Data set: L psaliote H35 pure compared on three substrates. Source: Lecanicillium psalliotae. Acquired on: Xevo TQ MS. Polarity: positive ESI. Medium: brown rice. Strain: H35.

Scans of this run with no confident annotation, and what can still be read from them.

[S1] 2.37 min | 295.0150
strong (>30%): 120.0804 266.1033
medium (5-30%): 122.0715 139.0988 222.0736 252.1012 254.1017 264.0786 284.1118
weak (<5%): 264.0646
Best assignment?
No confident match or formula.

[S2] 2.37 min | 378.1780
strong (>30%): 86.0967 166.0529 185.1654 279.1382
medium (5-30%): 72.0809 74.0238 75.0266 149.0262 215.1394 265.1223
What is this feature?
Fragments with one fitting formula: 86.0967 C5H12N+, 74.0238 C2H4NO2+, 72.0809 C4H10N+. Often a marker: 86.0967 (leucine or isoleucine immonium); isomers are possible.

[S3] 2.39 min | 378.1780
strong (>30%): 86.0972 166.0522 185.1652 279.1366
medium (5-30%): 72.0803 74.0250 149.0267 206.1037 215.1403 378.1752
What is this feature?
Fragments with one fitting formula: 86.0972 C5H12N+, 72.0803 C4H10N+. Often a marker: 86.0972 (leucine or isoleucine immonium); isomers are possible.

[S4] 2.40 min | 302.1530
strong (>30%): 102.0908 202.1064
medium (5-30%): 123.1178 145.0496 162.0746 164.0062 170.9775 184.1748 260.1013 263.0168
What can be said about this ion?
Fragments with one fitting formula: 123.1178 C9H15+.

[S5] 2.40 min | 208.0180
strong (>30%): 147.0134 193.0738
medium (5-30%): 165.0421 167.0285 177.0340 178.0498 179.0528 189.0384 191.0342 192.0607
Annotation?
No annotation.

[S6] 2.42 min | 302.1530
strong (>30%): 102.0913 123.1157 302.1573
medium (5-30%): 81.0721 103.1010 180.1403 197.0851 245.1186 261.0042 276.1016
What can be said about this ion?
Not annotated.

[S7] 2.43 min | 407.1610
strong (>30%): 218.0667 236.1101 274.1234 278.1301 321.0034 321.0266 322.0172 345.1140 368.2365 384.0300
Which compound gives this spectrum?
No confident match or formula.

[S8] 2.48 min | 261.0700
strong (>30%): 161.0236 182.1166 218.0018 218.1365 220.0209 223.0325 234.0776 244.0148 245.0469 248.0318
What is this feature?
No confident match or formula.

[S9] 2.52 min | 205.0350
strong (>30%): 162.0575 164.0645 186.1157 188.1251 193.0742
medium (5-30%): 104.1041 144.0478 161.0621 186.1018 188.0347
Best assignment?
No annotation.

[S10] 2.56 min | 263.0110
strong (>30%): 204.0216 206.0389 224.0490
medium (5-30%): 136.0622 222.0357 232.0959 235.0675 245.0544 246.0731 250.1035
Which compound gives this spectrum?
No confident match or formula.

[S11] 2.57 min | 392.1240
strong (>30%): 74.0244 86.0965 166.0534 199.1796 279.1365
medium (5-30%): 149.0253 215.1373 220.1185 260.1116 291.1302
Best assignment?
Fragments with one fitting formula: 86.0965 C5H12N+, 74.0244 C2H4NO2+. Often a marker: 86.0965 (leucine or isoleucine immonium); isomers are possible.

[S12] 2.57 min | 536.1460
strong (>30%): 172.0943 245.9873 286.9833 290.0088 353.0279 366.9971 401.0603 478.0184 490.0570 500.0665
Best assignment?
Not annotated.

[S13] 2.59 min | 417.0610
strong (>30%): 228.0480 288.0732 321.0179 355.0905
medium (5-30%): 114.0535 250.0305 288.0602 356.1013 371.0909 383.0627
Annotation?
Candidate ion formulas, none certain: C15H17N2O10S+ 0.25.

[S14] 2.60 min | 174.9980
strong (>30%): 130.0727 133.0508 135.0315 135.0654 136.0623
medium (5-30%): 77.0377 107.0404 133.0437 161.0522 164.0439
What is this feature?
Unassigned.

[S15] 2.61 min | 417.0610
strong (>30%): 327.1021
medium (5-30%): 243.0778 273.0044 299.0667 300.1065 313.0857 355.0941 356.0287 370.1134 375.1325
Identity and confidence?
Unknown.
